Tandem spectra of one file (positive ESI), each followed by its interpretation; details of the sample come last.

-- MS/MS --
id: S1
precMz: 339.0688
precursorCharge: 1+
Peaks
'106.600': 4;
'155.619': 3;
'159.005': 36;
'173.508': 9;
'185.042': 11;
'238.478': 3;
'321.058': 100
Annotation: Likely formula C13H16O9 ([M+Na]+, ion C13H16NaO9+). Retention 255 s.
Annotated peaks: 159.005: C7H4NaO3+; 185.042: C6H10NaO5+; 321.058: C13H14NaO8+

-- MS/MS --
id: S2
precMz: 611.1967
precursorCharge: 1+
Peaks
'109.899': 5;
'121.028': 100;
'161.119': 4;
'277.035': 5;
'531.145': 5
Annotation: Best ion formula, uncertain: C28H35O15+. Retention 257 s.
Annotated peaks: 121.028: C7H5O2+

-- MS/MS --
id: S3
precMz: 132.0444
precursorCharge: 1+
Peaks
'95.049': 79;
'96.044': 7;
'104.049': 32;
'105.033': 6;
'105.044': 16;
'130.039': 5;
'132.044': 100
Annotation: Likely formula C8H5NO ([M+H]+, ion C8H6NO+). Retention 262 s.

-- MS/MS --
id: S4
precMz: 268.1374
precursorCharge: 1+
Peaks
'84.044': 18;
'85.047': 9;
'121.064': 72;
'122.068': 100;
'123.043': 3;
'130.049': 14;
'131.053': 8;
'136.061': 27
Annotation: Tentatively gamma-glutamyltyramine, NC(CCC(=O)NCCc1ccc(O)cc1)C(=O)O (C13H18N2O4, [M+H]+). What was isolated is the M+1 isotope of that ion. Retention 267 s.

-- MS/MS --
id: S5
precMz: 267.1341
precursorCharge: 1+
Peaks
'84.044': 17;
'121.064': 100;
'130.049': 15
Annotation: [M+H]+ of C13H18N2O4; a weak lead is gamma-glutamyltyramine, NC(CCC(=O)NCCc1ccc(O)cc1)C(=O)O or something close to it. Retention 267 s.
Annotated peaks: 84.044: C4H6NO+; 121.064: C8H9O+; 130.049: C5H8NO3+
Structure candidates for C13H18N2O4 [M+H]+, most likely first: gamma-glutamyltyramine, NC(CCC(=O)NCCc1ccc(O)cc1)C(=O)O: 0.41; NC(=O)CCC(NCCc1ccc(O)cc1)C(=O)O: 0.03; not listed: 0.56

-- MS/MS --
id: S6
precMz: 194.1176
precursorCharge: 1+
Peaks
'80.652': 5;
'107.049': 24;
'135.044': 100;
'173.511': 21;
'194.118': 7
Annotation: The ion is C11H16NO2+. Retention 270 s.
Annotated peaks: 107.049: C7H7O+; 135.044: C8H7O2+; 194.118: precursor

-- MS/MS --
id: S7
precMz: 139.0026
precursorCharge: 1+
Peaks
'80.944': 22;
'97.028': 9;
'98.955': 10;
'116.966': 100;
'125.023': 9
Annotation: Likely inorganic or metal-containing ion. Retention 272 s.

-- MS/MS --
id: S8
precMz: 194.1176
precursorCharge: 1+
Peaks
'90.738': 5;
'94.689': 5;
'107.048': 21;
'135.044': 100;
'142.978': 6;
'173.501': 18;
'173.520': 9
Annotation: The ion is C11H16NO2+. Retention 277 s.
Annotated peaks: 107.048: C7H7O+; 135.044: C8H7O2+

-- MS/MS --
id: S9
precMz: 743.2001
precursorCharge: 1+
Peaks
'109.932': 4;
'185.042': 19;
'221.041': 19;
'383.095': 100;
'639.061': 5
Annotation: Best ion formula, uncertain: C30H40NaO20+. Retention 280 s.
Annotated peaks: 185.042: C6H10NaO5+; 221.041: C9H10NaO5+; 383.095: C17H19O10+

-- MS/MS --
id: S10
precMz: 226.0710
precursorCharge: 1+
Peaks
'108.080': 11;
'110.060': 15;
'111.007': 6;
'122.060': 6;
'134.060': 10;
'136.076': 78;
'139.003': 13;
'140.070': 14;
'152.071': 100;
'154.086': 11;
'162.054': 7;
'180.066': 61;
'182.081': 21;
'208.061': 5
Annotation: Likely formula C10H11NO5 ([M+H]+, ion C10H12NO5+). Retention 292 s.
Annotated peaks: 108.080: C7H10N+; 110.060: C6H8NO+; 111.007: C5H3O3+; 122.060: C7H8NO+; 134.060: C8H8NO+; 136.076: C8H10NO+; 140.070: C7H10NO2+; 152.071: C8H10NO2+; 154.086: C8H12NO2+; 162.054: C9H8NO2+; 180.066: C9H10NO3+; 182.081: C9H12NO3+

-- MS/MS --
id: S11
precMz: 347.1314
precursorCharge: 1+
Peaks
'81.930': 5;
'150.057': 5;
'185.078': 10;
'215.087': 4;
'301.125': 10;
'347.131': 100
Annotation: Best ion formula, uncertain: C13H24NaO9+. Retention 302 s.
Annotated peaks: 185.078: C7H14NaO4+; 301.125: C12H22NaO7+; 347.131: precursor

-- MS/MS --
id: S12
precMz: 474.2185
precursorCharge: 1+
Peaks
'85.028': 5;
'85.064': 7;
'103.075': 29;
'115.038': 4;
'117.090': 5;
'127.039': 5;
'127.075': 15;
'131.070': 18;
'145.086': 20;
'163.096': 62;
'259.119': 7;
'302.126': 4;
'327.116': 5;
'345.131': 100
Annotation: Likely formula C18H32O13 ([M+NH4]+, ion C18H36NO13+). Retention 305 s.
Annotated peaks: 85.028: C4H5O2+; 85.064: C5H9O+; 103.075: C5H11O2+; 115.038: C5H7O3+; 117.090: C6H13O2+; 127.039: C6H7O3+; 127.075: C7H11O2+; 131.070: C6H11O3+; 145.086: C7H13O3+; 163.096: C7H15O4+

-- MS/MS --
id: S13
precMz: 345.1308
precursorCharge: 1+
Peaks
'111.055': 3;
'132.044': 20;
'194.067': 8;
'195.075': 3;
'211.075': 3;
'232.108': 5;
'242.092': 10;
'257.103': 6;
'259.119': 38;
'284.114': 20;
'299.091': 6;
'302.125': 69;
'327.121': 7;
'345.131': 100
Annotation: Likely calcium adduct ion: CaC11H26N2O6Na+. Retention 327 s.

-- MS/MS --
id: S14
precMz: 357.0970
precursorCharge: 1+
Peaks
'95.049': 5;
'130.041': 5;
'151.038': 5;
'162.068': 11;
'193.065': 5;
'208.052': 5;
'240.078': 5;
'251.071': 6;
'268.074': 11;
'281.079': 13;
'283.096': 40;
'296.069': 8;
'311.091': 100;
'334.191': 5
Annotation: The ion is C19H17O7+. Retention 329 s.

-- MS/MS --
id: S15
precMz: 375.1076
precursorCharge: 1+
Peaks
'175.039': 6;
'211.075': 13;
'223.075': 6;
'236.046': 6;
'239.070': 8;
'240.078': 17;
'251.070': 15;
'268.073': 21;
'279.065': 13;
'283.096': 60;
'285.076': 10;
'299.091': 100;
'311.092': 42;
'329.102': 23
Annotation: Likely formula C19H18O8 ([M+H]+, ion C19H19O8+). Retention 329 s.
Annotated peaks: 175.039: C10H7O3+; 211.075: C14H11O2+; 223.075: C15H11O2+; 239.070: C15H11O3+; 240.078: C15H12O3+•; 251.070: C16H11O3+; 268.073: C16H12O4+•; 279.065: C17H11O4+; 283.096: C17H15O4+; 285.076: C16H13O5+; 299.091: C17H15O5+
Structure candidates for C19H18O8 [M+H]+, most likely first: COc1cc(C2Oc3c(OC)cc(C(=O)C(=O)O)cc3C2CO)ccc1O (in silico): 0.16; not listed: 0.84

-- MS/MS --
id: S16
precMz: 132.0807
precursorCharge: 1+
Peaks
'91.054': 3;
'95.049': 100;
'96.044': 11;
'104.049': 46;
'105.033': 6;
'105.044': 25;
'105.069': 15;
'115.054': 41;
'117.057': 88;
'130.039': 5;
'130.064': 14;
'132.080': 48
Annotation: The ion is C9H10N+. Possibly formed in the source. Retention 343 s.
Annotated peaks: 104.049: C7H6N+; 105.069: C8H9+; 115.054: C9H7+; 117.057: C8H7N+•; 132.080: precursor

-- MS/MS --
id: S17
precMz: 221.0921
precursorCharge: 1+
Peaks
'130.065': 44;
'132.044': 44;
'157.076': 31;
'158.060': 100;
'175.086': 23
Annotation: Tentatively Oxindolylalanine, NC(CC1C(=O)Nc2ccccc21)C(=O)O (C11H12N2O3, [M+H]+). Retention 344 s.
Annotated peaks: 130.065: C9H8N+; 132.044: C8H6NO+; 157.076: C10H9N2+; 158.060: C10H8NO+; 175.086: C10H11N2O+
Structure candidates for C11H12N2O3 [M+H]+, most likely first: Oxindolylalanine, NC(CC1C(=O)Nc2ccccc21)C(=O)O: 0.57; O=C(O)C1CC2c3ccccc3NOC2N1: 0.06; O=C(O)C1CC2(O)c3ccccc3NC2N1: 0.05; not listed: 0.32

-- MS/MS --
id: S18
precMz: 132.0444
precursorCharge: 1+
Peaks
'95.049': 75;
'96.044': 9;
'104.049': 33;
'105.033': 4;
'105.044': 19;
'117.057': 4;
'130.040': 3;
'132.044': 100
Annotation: Best ion formula, uncertain: C8H6NO+. Possibly formed in the source. Retention 347 s.

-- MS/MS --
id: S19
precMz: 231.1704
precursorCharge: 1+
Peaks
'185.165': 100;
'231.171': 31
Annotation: Likely formula C11H22N2O3 ([M+H]+, ion C11H23N2O3+). Retention 362 s.
Annotated peaks: 185.165: C10H21N2O+; 231.171: precursor

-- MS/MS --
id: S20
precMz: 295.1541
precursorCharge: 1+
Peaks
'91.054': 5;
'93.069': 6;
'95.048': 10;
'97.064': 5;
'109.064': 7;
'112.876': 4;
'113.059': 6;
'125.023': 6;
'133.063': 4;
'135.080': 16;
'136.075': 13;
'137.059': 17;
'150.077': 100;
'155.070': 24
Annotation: Likely formula C16H22O5 ([M+H]+, ion C16H23O5+). Some main peaks are unassigned, so the spectrum may be mixed. Retention 367 s.

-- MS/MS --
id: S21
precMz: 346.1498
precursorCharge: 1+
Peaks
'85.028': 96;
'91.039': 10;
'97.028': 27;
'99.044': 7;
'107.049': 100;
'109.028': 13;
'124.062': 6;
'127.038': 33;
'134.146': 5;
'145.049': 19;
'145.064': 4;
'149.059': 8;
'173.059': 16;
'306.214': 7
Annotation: [M+NH4]+ of C15H20O8; a weak lead is O=C(O)CCc1ccc(OC2OC(CO)C(O)C(O)C2O)cc1 or something close to it. Retention 376 s.
Annotated peaks: 85.028: C4H5O2+; 91.039: C3H7O3+; 97.028: C5H5O2+; 99.044: C5H7O2+; 107.049: C7H7O+; 109.028: C6H5O2+; 127.038: C6H7O3+; 145.049: C6H9O4+; 145.064: C10H9O+; 149.059: C9H9O2+; 173.059: C11H9O2+
Structure candidates for C15H20O8 [M+NH4]+, most likely first: O=C(O)CCc1ccc(OC2OC(CO)C(O)C(O)C2O)cc1: 0.57; COC(=O)Cc1ccc(OC2OC(CO)C(O)C(O)C2O)cc1: 0.11; Dihydromelilotoside, O=C(O)CCc1ccccc1OC1OC(CO)C(O)C(O)C1O: 0.04; not listed: 0.28

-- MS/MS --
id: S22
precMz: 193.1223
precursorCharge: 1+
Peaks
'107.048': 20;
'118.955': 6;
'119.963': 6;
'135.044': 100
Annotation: Likely formula C12H16O2 ([M+H]+, ion C12H17O2+). Retention 384 s.
Annotated peaks: 107.048: C7H7O+; 135.044: C8H7O2+

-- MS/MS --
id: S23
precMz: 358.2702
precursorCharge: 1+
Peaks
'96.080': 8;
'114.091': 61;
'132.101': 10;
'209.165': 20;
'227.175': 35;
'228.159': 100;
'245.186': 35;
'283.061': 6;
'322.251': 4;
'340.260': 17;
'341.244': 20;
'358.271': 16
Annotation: Likely 6-[6-(6-aminohexanoylamino)hexanoylamino]hexanoic acid, NCCCCCC(=O)NCCCCCC(=O)NCCCCCC(=O)O (C18H35N3O4, [M+H]+). Retention 400 s.
Annotated peaks: 96.080: C6H10N+; 114.091: C6H12NO+ (piece *C(=O)CCCCCN); 132.101: C6H14NO2+ (piece *NCCCCCC(=O)O); 209.165: C12H21N2O+; 227.175: C12H23N2O2+ (piece *C(=O)CCCCCNC(=O)CCCCCN); 228.159: C12H22NO3+ (piece *CCCCCC(=O)NCCCCCC(=O)O); 245.186: C12H25N2O3+ (piece *NCCCCCC(=O)NCCCCCC(=O)O); 358.271: precursor
Structure candidates for C18H35N3O4 [M+H]+, most likely first: 6-[6-(6-aminohexanoylamino)hexanoylamino]hexanoic acid, NCCCCCC(=O)NCCCCCC(=O)NCCCCCC(=O)O: 0.71; not listed: 0.29

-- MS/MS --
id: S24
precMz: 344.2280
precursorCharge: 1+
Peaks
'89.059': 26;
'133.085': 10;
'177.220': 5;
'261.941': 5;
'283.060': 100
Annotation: The ion is C14H34NO8+. Some main peaks are unassigned, so the spectrum may be mixed. Retention 405 s.

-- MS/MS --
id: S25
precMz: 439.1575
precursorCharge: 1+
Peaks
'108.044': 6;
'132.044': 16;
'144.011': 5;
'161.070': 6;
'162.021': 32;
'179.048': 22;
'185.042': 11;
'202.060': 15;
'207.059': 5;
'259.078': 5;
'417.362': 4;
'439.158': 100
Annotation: Best ion formula, uncertain: C19H28NaO10+. A better scan would help confirm this. Retention 405 s.

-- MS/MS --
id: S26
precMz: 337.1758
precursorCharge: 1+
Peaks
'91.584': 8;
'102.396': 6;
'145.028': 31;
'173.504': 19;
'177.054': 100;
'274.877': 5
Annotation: Likely formula C17H24N2O5 ([M+H]+, ion C17H25N2O5+). Retention 411 s.
Annotated peaks: 145.028: C9H5O2+; 177.054: C10H9O3+

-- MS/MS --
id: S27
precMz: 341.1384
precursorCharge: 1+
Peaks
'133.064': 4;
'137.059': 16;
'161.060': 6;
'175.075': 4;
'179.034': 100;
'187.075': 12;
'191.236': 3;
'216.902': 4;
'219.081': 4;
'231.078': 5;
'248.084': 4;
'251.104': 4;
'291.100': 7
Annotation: Likely formula C20H20O5 ([M+H]+, ion C20H21O5+). Retention 414 s.
Annotated peaks: 137.059: C8H9O2+; 161.060: C10H9O2+; 179.034: C9H7O4+; 187.075: C12H11O2+; 291.100: C19H15O3+

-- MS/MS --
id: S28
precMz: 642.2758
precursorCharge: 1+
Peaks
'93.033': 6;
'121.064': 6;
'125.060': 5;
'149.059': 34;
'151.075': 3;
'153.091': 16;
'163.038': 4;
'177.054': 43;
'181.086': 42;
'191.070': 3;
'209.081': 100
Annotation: Likely formula C30H40O14 ([M+NH4]+, ion C30H44NO14+). Retention 416 s.
Annotated peaks: 93.033: C6H5O+; 121.064: C8H9O+; 125.060: C7H9O2+; 149.059: C9H9O2+; 153.091: C9H13O2+; 177.054: C10H9O3+; 181.086: C10H13O3+; 209.081: C11H13O4+

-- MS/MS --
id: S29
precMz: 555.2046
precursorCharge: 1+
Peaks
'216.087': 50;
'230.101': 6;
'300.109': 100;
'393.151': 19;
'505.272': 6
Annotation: Neutral losses: C6H10O5 to 393.151. No formula scored well. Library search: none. Retention 417 s.

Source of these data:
Source: Sorghum bicolor
Mass spectrometer: Orbitrap Fusion
Sample: method: HSS T3 reversed-phase LC, positive ESI, Orbitrap Fusion; strain: accession PI29; material: root
Dataset: Sorghum Root Metabolomics
